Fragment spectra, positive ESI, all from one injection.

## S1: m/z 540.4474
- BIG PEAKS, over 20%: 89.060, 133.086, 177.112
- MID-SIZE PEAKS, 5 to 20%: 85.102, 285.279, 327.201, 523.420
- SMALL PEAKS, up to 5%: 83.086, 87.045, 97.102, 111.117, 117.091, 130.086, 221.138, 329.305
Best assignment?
Tentatively CCCCCCCCCCCCCCOCCOCCOCCOCCOCCOCCOCCO or a related isomer (C28H58O8, [M+NH4]+). Likely class: Organooxygen compounds. (p = 0.52). It comes off at 12.0 min.
Ranked candidates for C28H58O8 [M+NH4]+: 0.52 CCCCCCCCCCCCCCOCCOCCOCCOCCOCCOCCOCCO; 0.48 none of these

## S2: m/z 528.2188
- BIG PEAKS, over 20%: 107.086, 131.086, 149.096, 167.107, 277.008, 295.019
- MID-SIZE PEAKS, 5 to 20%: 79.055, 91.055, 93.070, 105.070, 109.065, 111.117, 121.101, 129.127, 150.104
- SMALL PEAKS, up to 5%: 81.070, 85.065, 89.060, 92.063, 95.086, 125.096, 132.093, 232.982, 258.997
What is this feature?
By mass alone: 149.096 C10H13O+, 131.086 C10H11+, 109.065 C7H9O+, 107.086 C8H11+, 105.070 C8H9+. It comes off at 12.0 min.

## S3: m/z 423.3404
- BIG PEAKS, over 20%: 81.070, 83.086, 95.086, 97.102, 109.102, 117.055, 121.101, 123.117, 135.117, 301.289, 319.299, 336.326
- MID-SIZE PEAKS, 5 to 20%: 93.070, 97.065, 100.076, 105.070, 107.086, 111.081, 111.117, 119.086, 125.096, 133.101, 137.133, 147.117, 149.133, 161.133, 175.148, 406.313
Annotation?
By mass alone: 109.102 C8H13+, 97.102 C7H13+, 95.086 C7H11+, 83.086 C6H11+, 81.070 C6H9+. Formula candidates: C25H47N2OS+ (92% of fragment height). If right, neutral C25H46N2OS, [M+H]+. It comes off at 12.0 min.

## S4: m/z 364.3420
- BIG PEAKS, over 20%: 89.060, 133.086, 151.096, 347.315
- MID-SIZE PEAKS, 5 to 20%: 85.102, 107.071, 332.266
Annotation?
Neutral losses: NH3 to 347.315. Tentatively 2-[2-(2-tetradecoxyethoxy)ethoxy]ethanol, CCCCCCCCCCCCCCOCCOCCOCCO or a related isomer (C20H42O4, [M+NH4]+). Likely class: Organooxygen compounds. (p = 0.61). It comes off at 12.1 min.
Ranked candidates for C20H42O4 [M+NH4]+: 0.61 2-[2-(2-tetradecoxyethoxy)ethoxy]ethanol, CCCCCCCCCCCCCCOCCOCCOCCO; 0.39 none of these

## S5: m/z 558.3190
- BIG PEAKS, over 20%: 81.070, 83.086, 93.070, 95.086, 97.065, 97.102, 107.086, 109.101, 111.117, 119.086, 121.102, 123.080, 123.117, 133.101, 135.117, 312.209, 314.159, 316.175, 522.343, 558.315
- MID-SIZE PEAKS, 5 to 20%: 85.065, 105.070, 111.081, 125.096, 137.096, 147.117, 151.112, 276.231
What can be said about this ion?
Neutral losses: HCl to 522.343. By mass alone: 119.086 C9H11+, 109.101 C8H13+, 95.086 C7H11+, 93.070 C7H9+, 81.070 C6H9+. It comes off at 12.1 min.

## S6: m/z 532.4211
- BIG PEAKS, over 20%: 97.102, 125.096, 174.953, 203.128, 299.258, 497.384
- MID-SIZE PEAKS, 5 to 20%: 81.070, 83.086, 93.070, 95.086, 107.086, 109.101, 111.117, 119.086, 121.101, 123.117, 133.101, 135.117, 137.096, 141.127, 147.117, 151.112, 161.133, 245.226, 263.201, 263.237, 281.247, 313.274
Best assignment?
Neutral losses: H2O + NH3 to 497.384. Ion C29H58NO7+, likely [M+NH4]+ of C29H54O7; structure open. Likely class: Fatty Acyls. (p = 0.97). It comes off at 12.1 min.

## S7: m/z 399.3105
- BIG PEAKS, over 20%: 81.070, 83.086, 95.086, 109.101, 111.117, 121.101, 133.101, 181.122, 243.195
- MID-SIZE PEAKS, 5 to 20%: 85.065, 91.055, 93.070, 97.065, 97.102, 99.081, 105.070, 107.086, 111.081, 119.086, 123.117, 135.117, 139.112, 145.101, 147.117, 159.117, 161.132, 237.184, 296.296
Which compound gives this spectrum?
Tentative composition C23H43O5+. (p = 0.54). It comes off at 12.1 min.

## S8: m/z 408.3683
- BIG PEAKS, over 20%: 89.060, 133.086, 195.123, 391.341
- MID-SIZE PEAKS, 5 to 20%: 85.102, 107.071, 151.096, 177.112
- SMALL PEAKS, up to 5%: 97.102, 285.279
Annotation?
Tentatively 2-[2-[2-(2-tetradecoxyethoxy)ethoxy]ethoxy]ethanol, CCCCCCCCCCCCCCOCCOCCOCCOCCO or a related isomer (C22H46O5, [M+NH4]+). (p = 0.69). It comes off at 12.1 min.
Ranked candidates for C22H46O5 [M+NH4]+: 0.69 2-[2-[2-(2-tetradecoxyethoxy)ethoxy]ethoxy]ethanol, CCCCCCCCCCCCCCOCCOCCOCCOCCO; 0.31 none of these

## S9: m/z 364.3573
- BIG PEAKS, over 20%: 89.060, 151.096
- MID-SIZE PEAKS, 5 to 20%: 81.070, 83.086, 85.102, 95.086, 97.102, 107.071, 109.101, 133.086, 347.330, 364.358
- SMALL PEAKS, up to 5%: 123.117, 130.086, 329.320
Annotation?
Tentative composition C24H46NO+. The call may need more than this one scan. Much of the strong signal is not assigned to this ion. It comes off at 12.1 min.

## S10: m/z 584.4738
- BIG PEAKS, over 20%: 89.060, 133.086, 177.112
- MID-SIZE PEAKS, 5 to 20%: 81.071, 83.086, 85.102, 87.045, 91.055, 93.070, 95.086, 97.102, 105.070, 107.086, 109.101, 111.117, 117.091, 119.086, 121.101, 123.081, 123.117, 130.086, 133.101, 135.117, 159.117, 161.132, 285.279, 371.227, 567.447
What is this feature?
Neutral losses: NH3 to 567.447. Ion C30H66NO9+, likely [M+NH4]+ of C30H62O9; structure open. (p = 0.74). It comes off at 12.0 min.
Ranked candidates for C30H62O9 [M+NH4]+: 0.45 CCCCCCCCCCCCCCOCCOCCOCCOCCOCCOCCOCCOCCO; 0.55 none of these

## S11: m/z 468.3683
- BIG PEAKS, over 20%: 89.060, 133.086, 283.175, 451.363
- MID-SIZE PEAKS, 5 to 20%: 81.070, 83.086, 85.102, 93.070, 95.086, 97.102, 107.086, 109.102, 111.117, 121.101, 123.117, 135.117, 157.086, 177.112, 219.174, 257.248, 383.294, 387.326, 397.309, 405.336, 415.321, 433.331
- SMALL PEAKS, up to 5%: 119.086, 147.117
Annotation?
Ion C27H50NO5+, likely [M+NH4]+ of C27H46O5; structure open. (p = 0.80). It comes off at 12.1 min.

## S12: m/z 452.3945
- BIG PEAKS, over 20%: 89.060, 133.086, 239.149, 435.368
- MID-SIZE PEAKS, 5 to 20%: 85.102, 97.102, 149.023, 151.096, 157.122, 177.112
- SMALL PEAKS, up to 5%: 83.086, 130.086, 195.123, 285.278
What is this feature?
Tentatively CCCCCCCCCCCCCCOCCOCCOCCOCCOCCO or a related isomer (C24H50O6, [M+NH4]+). (p = 0.54). It comes off at 12.1 min.
Ranked candidates for C24H50O6 [M+NH4]+: 0.54 CCCCCCCCCCCCCCOCCOCCOCCOCCOCCO; 0.46 none of these

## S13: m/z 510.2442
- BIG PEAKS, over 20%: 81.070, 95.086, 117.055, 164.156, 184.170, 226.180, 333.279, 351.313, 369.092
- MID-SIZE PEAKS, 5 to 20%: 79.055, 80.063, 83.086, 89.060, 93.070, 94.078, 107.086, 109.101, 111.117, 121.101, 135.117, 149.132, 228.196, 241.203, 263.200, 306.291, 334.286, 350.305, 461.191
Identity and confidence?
By mass alone: 121.101 C9H13+, 117.055 C5H9O3+, 95.086 C7H11+, 81.070 C6H9+, 79.055 C6H7+. It comes off at 12.1 min.

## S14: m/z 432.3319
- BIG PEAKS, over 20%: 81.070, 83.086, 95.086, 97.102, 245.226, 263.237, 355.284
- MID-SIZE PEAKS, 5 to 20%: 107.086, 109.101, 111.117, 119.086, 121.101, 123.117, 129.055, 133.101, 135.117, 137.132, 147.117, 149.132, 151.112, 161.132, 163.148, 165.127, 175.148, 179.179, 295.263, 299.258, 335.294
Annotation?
The ion is C23H46NO6+. It comes off at 12.1 min.

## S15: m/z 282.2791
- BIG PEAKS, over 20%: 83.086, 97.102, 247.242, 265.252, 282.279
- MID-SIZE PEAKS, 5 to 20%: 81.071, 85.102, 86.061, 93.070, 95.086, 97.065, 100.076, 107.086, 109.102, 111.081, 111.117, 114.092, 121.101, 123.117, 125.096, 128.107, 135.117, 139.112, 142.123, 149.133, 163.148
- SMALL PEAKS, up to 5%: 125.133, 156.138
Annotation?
Neutral losses: NH3 to 265.252, H2O + NH3 to 247.242. A weak lead: FA 18:1 amide, C18H35NO, [M+H]+. (p = 0.52). It comes off at 12.0 min.

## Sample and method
Study organism: Microbiota
MS platform: Q Exactive
Material: coral reef dissolved organic matter
Method: Q Exactive
Study: 190325 TX CU18 MCSMAC MeOH H20 FA
